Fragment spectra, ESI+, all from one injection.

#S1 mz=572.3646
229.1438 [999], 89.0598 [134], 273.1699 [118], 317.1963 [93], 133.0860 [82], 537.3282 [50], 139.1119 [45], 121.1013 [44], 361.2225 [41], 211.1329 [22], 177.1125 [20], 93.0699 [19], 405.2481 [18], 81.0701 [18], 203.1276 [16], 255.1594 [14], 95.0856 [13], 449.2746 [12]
[M+NH4]+ of C26H50O12; best candidate, uncertain: O=C(CCCCCCCCC(=O)OCCOCCOCCOCCO)OCCOCCOCCOCCO. Confidence 0.67. Elutes at 7.3 min.
Peak assignments: 537.3282 = C26H49O11+ loss of H2O + NH3; 273.1699 = C14H25O5+; 229.1438 = C12H21O4+; 139.1119 = C9H15O+; 133.0860 = C6H13O3+; 121.1013 = C9H13+; 89.0598 = C4H9O2+
Chance of each structure for C26H50O12 [M+NH4]+: O=C(CCCCCCCCC(=O)OCCOCCOCCOCCO)OCCOCCOCCOCCO: 0.67; none of these: 0.33

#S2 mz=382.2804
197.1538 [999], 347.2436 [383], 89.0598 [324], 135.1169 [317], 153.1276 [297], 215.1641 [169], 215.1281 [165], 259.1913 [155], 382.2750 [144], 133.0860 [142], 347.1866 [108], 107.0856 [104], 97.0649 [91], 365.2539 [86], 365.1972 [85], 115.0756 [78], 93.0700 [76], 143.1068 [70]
Tentatively O=C(CCCCCCCCCO)OCCOCCOCCOCCO or a related isomer (C18H36O7, [M+NH4]+). Confidence 0.51. Elutes at 7.3 min.
Peak assignments: 365.2539 = C18H37O7+ loss of NH3; 347.2436 = C18H35O6+ loss of H2O + NH3; 197.1538 = C12H21O2+; 153.1276 = C10H17O+; 143.1068 = C8H15O2+; 135.1169 = C10H15+; 133.0860 = C6H13O3+; 115.0756 = C6H11O2+; 107.0856 = C8H11+; 97.0649 = C6H9O+; 93.0700 = C7H9+; 89.0598 = C4H9O2+
Chance of each structure for C18H36O7 [M+NH4]+: O=C(CCCCCCCCCO)OCCOCCOCCOCCO: 0.37; none of these: 0.63

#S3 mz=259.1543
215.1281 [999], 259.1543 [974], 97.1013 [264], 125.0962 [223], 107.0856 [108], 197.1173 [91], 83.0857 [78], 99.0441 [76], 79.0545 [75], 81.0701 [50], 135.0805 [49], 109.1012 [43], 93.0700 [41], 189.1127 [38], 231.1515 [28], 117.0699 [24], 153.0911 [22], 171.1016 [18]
Tentatively 1,4,7-trioxacyclohexadecane-8,16-dione, O=C1CCCCCCCC(=O)OCCOCCO1 or a related isomer (C13H22O5, [M+H]+). Confidence 0.51. Elutes at 7.4 min.
Peak assignments: 259.1543 = precursor; 215.1281 = C11H19O4+ loss of C2H4O; 197.1173 = C11H17O3+ loss of C2H6O2; 135.0805 = C9H11O+; 125.0962 = C8H13O+; 109.1012 = C8H13+; 107.0856 = C8H11+; 99.0441 = C5H7O2+; 97.1013 = C7H13+; 93.0700 = C7H9+; 83.0857 = C6H11+; 81.0701 = C6H9+; 79.0545 = C6H7+
Chance of each structure: 1,4,7-trioxacyclohexadecane-8,16-dione, O=C1CCCCCCCC(=O)OCCOCCO1 as [M+H]+: 0.34; 9-[2-(2-hydroxyethoxy)ethoxy]-9-oxononanoic acid, O=C(O)CCCCCCCC(=O)OCCOCCO as [M+H-H2O]+: 0.05; bis(2-hydroxyethyl) nonanedioate, O=C(CCCCCCCC(=O)OCCO)OCCO as [M+H-H2O]+: 0.04; none of these: 0.57

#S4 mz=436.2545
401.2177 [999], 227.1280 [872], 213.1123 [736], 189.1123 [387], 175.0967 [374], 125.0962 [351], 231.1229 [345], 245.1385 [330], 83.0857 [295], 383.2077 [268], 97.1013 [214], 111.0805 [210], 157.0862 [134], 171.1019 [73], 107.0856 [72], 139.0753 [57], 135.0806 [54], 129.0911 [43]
Best ion formula, uncertain: C20H38NO9+. Elutes at 7.5 min.
Peak assignments: 401.2177 = C20H33O8+ loss of H2O + NH3; 383.2077 = C20H31O7+ loss of 2 H2O + NH3; 245.1385 = C12H21O5+; 231.1229 = C11H19O5+; 227.1280 = C12H19O4+; 213.1123 = C11H17O4+; 189.1123 = C9H17O4+; 175.0967 = C8H15O4+; 171.1019 = C9H15O3+; 157.0862 = C8H13O3+; 139.0753 = C8H11O2+; 135.0806 = C9H11O+; 129.0911 = C7H13O2+; 125.0962 = C8H13O+; 111.0805 = C7H11O+; 107.0856 = C8H11+; 97.1013 = C7H13+; 83.0857 = C6H11+

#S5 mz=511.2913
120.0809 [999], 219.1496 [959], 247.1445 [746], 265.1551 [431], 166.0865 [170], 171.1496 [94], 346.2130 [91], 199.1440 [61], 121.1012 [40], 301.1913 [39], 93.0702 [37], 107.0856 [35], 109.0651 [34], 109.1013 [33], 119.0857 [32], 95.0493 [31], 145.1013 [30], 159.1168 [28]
Tentatively Bilaid A, CC(C)C(NC(=O)C(N)Cc1ccccc1)C(=O)NC(C(=O)NC(Cc1ccccc1)C(=O)O)C(C)C or a related isomer (C28H38N4O5, [M+H]+). Confidence 0.68. Elutes at 7.5 min.
Peak assignments: 346.2130 = C19H28N3O3+; 265.1551 = C14H21N2O3+; 247.1445 = C14H19N2O2+; 219.1496 = C13H19N2O+; 199.1440 = C10H19N2O2+; 171.1496 = C9H19N2O+; 166.0865 = C9H12NO2+; 120.0809 = C8H10N+
Chance of each structure for C28H38N4O5 [M+H]+: Bilaid A, CC(C)C(NC(=O)C(N)Cc1ccccc1)C(=O)NC(C(=O)NC(Cc1ccccc1)C(=O)O)C(C)C: 0.68; none of these: 0.32

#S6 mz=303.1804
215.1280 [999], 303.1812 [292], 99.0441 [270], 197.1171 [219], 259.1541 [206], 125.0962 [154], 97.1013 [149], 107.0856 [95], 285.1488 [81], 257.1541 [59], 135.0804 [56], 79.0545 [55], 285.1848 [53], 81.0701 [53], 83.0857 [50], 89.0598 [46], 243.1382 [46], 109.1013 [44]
Ion C15H27O6+, likely [M+H]+ of C15H26O6; structure open. Confidence 0.88. Elutes at 7.5 min.
Peak assignments: 303.1812 = precursor; 259.1541 = C13H23O5+ loss of C2H4O; 215.1280 = C11H19O4+ loss of C4H8O2; 197.1171 = C11H17O3+; 135.0804 = C9H11O+; 125.0962 = C8H13O+; 109.1013 = C8H13+; 107.0856 = C8H11+; 99.0441 = C5H7O2+; 97.1013 = C7H13+; 89.0598 = C4H9O2+; 83.0857 = C6H11+; 81.0701 = C6H9+; 79.0545 = C6H7+
Chance of each structure for C15H26O6 [M+H]+: O=C1CCCCCCCC(=O)OCCOCCOCCO1 (in silico): 0.17; none of these: 0.83

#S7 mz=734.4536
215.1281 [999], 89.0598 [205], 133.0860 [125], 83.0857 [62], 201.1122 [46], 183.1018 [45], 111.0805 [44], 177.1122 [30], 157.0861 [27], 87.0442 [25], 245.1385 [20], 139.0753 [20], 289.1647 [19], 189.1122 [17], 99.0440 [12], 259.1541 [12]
Ion C33H68NO16+, likely [M+NH4]+ of C33H64O16; structure open. Confidence 0.83. Elutes at 7.6 min.
Peak assignments: 215.1281 = C11H19O4+; 201.1122 = C10H17O4+; 183.1018 = C10H15O3+; 133.0860 = C6H13O3+; 111.0805 = C7H11O+; 89.0598 = C4H9O2+; 83.0857 = C6H11+

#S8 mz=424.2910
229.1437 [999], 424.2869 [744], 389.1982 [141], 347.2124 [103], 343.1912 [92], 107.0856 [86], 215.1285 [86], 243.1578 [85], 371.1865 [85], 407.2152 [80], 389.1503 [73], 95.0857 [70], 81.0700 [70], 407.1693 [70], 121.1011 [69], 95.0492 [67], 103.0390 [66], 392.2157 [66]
Low-mass fragments fit 121.1011 C9H13+, 107.0856 C8H11+, 103.0390 C4H7O3+, 95.0857 C7H11+, 95.0492 C6H7O+, 81.0700 C6H9+. Candidate ion formulas, none certain: C20H42NO8+, score 0.10. Elutes at 7.7 min.

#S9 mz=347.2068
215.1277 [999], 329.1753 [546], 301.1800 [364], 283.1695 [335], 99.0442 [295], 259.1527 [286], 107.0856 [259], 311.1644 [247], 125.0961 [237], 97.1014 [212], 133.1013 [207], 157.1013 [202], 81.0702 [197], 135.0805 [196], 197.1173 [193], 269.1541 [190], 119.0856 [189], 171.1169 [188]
Ion C17H31O7+, likely [M+H]+ of C17H30O7; structure open. Confidence 0.76. Elutes at 7.7 min.
Peak assignments: 215.1277 = C11H19O4+; 197.1173 = C11H17O3+; 171.1169 = C13H15+; 157.1013 = C12H13+; 135.0805 = C9H11O+; 133.1013 = C10H13+; 125.0961 = C8H13O+; 119.0856 = C9H11+; 107.0856 = C8H11+; 99.0442 = C5H7O2+; 97.1014 = C7H13+; 81.0702 = C6H9+
Chance of each structure for C17H30O7 [M+H]+: 1,4,7,10,13-pentaoxacyclodocosane-14,22-dione, O=C1CCCCCCCC(=O)OCCOCCOCCOCCO1: 0.12; none of these: 0.88

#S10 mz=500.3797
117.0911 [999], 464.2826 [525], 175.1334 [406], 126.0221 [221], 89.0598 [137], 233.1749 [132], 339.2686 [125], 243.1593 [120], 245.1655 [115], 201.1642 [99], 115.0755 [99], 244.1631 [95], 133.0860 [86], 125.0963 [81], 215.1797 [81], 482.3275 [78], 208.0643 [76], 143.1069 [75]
Likely PPG (8), CC(O)COC(C)COC(C)COC(C)COC(C)COC(C)COC(C)COC(C)CO or a close isomer (C24H50O9, [M+NH4]+). Likely class: Organooxygen compounds. Confidence 0.80. Elutes at 7.7 min.
Peak assignments: 243.1593 = C13H23O4+; 233.1749 = C12H25O4+; 215.1797 = C16H23+; 201.1642 = C15H21+; 175.1334 = C9H19O3+; 143.1069 = C8H15O2+; 133.0860 = C6H13O3+; 125.0963 = C8H13O+; 117.0911 = C6H13O2+; 115.0755 = C6H11O2+; 89.0598 = C4H9O2+
Chance of each structure for C24H50O9 [M+NH4]+: PPG (8), CC(O)COC(C)COC(C)COC(C)COC(C)COC(C)COC(C)COC(C)CO: 0.20; none of these: 0.80

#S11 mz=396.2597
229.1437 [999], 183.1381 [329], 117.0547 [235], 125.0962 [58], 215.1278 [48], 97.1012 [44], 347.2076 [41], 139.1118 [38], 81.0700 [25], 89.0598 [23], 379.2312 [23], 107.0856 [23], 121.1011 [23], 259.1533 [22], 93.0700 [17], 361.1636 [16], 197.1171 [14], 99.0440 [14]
Ion formula C18H38NO8+; adduct and structure open. Some main peaks are unassigned, so the spectrum may be mixed. Elutes at 7.7 min.

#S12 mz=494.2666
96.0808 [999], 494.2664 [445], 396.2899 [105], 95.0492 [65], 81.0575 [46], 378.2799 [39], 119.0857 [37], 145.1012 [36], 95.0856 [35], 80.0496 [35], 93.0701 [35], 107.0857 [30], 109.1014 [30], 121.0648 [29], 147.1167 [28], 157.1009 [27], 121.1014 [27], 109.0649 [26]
Precursor loses H3PO4 to 396.2899. Low-mass fragments fit 96.0808 C6H10N+, 95.0492 C6H7O+. Candidate ion formulas, none certain: C26H41NO6P+, score 0.45. Elutes at 7.8 min.

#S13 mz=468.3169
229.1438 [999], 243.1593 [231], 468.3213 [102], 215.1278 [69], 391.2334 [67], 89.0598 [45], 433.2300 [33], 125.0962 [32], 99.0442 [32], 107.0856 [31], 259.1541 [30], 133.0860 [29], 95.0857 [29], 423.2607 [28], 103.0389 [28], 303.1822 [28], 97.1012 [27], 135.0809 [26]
Ion C22H46NO9+, likely [M+NH4]+ of C22H42O9; structure open. Confidence 0.89. Elutes at 7.8 min.
Peak assignments: 468.3213 = precursor; 391.2334 = C19H35O8+ loss of C3H11NO; 243.1593 = C13H23O4+; 229.1438 = C12H21O4+; 215.1278 = C11H19O4+; 89.0598 = C4H9O2+

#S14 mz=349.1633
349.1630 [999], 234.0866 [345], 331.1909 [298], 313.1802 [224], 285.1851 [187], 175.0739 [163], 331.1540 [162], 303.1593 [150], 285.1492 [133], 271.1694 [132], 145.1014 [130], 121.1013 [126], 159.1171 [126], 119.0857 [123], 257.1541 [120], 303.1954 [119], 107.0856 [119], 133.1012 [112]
Best ion formula, uncertain: C17H26NaO6+. Another ion of the same compound would help confirm this. Confidence 0.76. Elutes at 7.8 min.
Peak assignments: 349.1630 = precursor; 257.1541 = C17H21O2+ loss of H5NaO4; 234.0866 = C11H15NaO4+•; 175.0739 = C9H12NaO2+; 159.1171 = C12H15+; 145.1014 = C11H13+; 133.1012 = C10H13+; 121.1013 = C9H13+; 119.0857 = C9H11+; 107.0856 = C8H11+

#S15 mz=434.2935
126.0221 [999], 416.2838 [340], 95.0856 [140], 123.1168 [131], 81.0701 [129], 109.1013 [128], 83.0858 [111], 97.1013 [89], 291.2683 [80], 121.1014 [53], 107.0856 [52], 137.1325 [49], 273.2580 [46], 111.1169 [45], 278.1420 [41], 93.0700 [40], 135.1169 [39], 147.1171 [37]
A weak lead: FA 20:1;O amide of taurine, C22H43NO5S, [M+H]+. Confidence 0.78. Elutes at 7.8 min.
Peak assignments: 416.2838 = C22H42NO4S+ loss of H2O; 291.2683 = C20H35O+; 278.1420 = C12H24NO4S+; 273.2580 = C20H33+; 137.1325 = C10H17+; 126.0221 = C2H8NO3S+; 123.1168 = C9H15+; 121.1014 = C9H13+; 111.1169 = C8H15+; 109.1013 = C8H13+; 107.0856 = C8H11+; 97.1013 = C7H13+; 95.0856 = C7H11+; 93.0700 = C7H9+; 83.0858 = C6H11+; 81.0701 = C6H9+

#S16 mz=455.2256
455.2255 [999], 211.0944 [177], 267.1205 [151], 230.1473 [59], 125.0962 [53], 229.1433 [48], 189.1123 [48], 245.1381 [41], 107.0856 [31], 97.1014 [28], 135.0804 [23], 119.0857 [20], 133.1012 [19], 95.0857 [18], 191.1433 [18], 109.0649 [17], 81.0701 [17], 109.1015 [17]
Best ion formula, uncertain: C21H36NaO9+. Elutes at 7.9 min.
Peak assignments: 455.2255 = precursor; 267.1205 = C12H20NaO5+; 245.1381 = C12H21O5+; 229.1433 = C12H21O4+; 211.0944 = C9H16NaO4+; 191.1433 = C13H19O+; 189.1123 = C9H17O4+; 135.0804 = C9H11O+; 133.1012 = C10H13+; 125.0962 = C8H13O+; 119.0857 = C9H11+; 109.1015 = C8H13+; 109.0649 = C7H9O+; 107.0856 = C8H11+; 97.1014 = C7H13+; 95.0857 = C7H11+; 81.0701 = C6H9+

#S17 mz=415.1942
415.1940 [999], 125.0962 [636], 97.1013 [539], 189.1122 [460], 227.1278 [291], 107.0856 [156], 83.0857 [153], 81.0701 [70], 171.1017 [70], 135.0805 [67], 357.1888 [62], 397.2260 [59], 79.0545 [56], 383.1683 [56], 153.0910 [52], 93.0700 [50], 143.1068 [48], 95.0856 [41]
Best ion formula, uncertain: C18H32NaO9+. Another ion of the same compound would help confirm this. Confidence 0.66. Elutes at 7.9 min.
Peak assignments: 415.1940 = precursor; 383.1683 = C17H28NaO8+ loss of CH4O; 357.1888 = C16H30NaO7+ loss of C2H2O2; 227.1278 = C12H19O4+; 189.1122 = C9H17O4+; 171.1017 = C9H15O3+; 153.0910 = C9H13O2+; 143.1068 = C8H15O2+; 135.0805 = C9H11O+; 125.0962 = C8H13O+; 107.0856 = C8H11+; 97.1013 = C7H13+; 95.0856 = C7H11+; 93.0700 = C7H9+; 83.0857 = C6H11+; 81.0701 = C6H9+; 79.0545 = C6H7+

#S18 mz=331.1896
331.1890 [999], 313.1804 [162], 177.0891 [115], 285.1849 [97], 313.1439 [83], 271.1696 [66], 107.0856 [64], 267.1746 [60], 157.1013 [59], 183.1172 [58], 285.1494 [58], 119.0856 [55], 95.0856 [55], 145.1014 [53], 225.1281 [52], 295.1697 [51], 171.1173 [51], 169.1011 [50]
Best ion formula, uncertain: C20H27O4+. This scan alone may not settle the call. Confidence 0.84. Elutes at 7.9 min.
Peak assignments: 331.1890 = precursor; 313.1804 = C20H25O3+ loss of H2O; 295.1697 = C20H23O2+ loss of 2 H2O; 285.1849 = C19H25O2+ loss of CH2O2; 285.1494 = C18H21O3+ loss of C2H6O; 271.1696 = C18H23O2+ loss of C2H4O2; 267.1746 = C19H23O+ loss of CH2O2 + H2O; 225.1281 = C16H17O+; 183.1172 = C14H15+; 171.1173 = C13H15+; 169.1011 = C13H13+; 157.1013 = C12H13+; 145.1014 = C11H13+; 119.0856 = C9H11+; 107.0856 = C8H11+; 95.0856 = C7H11+

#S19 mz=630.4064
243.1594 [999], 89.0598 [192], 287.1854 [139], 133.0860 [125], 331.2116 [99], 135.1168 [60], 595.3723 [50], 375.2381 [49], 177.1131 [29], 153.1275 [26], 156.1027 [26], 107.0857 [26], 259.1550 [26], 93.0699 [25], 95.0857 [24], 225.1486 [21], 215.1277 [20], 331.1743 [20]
Ion C29H60NO13+, likely [M+NH4]+ of C29H56O13; structure open. Confidence 0.86. Elutes at 7.9 min.
Peak assignments: 331.2116 = C17H31O6+; 287.1854 = C15H27O5+; 243.1594 = C13H23O4+; 135.1168 = C10H15+; 133.0860 = C6H13O3+; 89.0598 = C4H9O2+
Chance of each structure for C29H56O13 [M+NH4]+: O=C(O)CCCCCCCCCC(=O)OCCOCCOCCOCCOCCOCCOCCOCCOCCO (in silico): 0.09; O=C(CCCCCCCCCC(=O)OCCOCCOCCOCCOCCO)OCCOCCOCCOCCO (in silico): 0.03; none of these: 0.88

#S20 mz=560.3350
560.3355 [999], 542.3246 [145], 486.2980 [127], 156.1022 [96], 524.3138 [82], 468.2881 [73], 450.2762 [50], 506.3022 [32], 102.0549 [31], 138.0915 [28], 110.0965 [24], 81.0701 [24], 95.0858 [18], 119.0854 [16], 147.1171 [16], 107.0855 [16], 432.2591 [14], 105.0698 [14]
Precursor loses H2O to 542.3246, 2 H2O to 524.3138. Candidate ion formulas, none certain: C28H51NO8P+, score 0.88. The first would be C28H50NO8P as [M+H]+. Assuming C28H51NO8P+: main product ions: 542.3246 C28H49NO7P+, 524.3138 C28H47NO6P+, 506.3022 C28H45NO5P+, 486.2980 C25H45NO6P+, 468.2881 C25H43NO5P+, 450.2762 C25H41NO4P+, 156.1022 C8H14NO2+, 147.1171 C11H15+, 138.0915 C8H12NO+, 119.0854 C9H11+, 110.0965 C7H12N+, 107.0855 C8H11+, 105.0698 C8H9+, 102.0549 C4H8NO2+, 95.0858 C7H11+, 81.0701 C6H9+. Elutes at 7.9 min.

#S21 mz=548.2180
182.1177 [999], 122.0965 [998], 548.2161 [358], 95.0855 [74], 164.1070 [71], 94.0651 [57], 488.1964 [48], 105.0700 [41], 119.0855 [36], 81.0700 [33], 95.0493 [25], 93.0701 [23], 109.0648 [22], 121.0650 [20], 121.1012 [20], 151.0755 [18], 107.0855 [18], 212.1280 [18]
Low-mass fragments fit 164.1070 C10H14NO+, 122.0965 C8H12N+, 95.0855 C7H11+, 94.0651 C6H8N+. Candidate ion formulas, none certain: C20H38NO16+, score 0.38; C24H40NO9P2+, score 0.24; C33H30N3O5+, score 0.14. Elutes at 8.0 min.

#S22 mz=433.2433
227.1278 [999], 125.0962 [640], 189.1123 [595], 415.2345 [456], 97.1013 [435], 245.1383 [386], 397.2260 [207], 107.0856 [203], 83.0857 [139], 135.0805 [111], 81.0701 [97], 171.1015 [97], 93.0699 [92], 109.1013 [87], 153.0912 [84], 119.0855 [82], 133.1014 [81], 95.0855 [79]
Probably not a sample metabolite as such: magnesium adduct ion, MgC18H39N3O5S+. Confidence 0.54. Elutes at 8.0 min.

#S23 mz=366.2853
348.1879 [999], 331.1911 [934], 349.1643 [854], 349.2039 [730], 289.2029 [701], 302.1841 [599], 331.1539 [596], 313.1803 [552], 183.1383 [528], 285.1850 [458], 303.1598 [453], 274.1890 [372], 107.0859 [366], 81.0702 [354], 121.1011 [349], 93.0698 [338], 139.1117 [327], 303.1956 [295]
Low-mass fragments fit 139.1117 C9H15O+, 121.1011 C9H13+, 107.0859 C8H11+, 93.0698 C7H9+, 81.0702 C6H9+. Elutes at 8.1 min.

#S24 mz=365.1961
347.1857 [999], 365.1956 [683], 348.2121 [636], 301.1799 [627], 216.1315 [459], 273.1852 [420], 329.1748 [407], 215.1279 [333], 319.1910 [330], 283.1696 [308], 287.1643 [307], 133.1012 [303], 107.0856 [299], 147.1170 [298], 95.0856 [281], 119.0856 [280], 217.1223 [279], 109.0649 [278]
Ion C20H29O6+, likely [M+H]+ of C20H28O6; structure open. Confidence 0.90. Elutes at 8.1 min.
Peak assignments: 365.1956 = precursor; 347.1857 = C20H27O5+ loss of H2O; 329.1748 = C20H25O4+ loss of 2 H2O; 319.1910 = C19H27O4+ loss of CH2O2; 301.1799 = C19H25O3+ loss of CH2O2 + H2O; 287.1643 = C18H23O3+ loss of C2H6O3; 283.1696 = C19H23O2+ loss of CH6O4; 273.1852 = C18H25O2+ loss of C2H4O4; 217.1223 = C14H17O2+; 215.1279 = C11H19O4+; 147.1170 = C11H15+; 133.1012 = C10H13+; 119.0856 = C9H11+; 109.0649 = C7H9O+; 107.0856 = C8H11+; 95.0856 = C7H11+

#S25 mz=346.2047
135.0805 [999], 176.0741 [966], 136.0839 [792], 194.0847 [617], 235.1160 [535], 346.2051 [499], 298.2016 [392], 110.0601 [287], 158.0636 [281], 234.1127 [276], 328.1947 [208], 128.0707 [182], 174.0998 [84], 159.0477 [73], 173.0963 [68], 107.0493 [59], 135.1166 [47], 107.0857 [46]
Best ion formula, uncertain: C17H32NO4S+. This scan alone may not settle the call. Confidence 0.85. Elutes at 8.1 min.
Peak assignments: 346.2051 = precursor; 328.1947 = C17H30NO3S+ loss of H2O; 298.2016 = C16H28NO4+ loss of CH4S; 235.1160 = C14H19OS+; 194.0847 = C7H16NO3S+; 176.0741 = C7H14NO2S+; 173.0963 = C12H13O+; 159.0477 = C7H11O2S+; 158.0636 = C7H12NOS+; 135.1166 = C10H15+; 135.0805 = C9H11O+; 128.0707 = C6H10NO2+; 110.0601 = C6H8NO+; 107.0857 = C8H11+; 107.0493 = C7H7O+

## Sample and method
Source given for the study: environmental samples
Instrument: Q Exactive
Preparation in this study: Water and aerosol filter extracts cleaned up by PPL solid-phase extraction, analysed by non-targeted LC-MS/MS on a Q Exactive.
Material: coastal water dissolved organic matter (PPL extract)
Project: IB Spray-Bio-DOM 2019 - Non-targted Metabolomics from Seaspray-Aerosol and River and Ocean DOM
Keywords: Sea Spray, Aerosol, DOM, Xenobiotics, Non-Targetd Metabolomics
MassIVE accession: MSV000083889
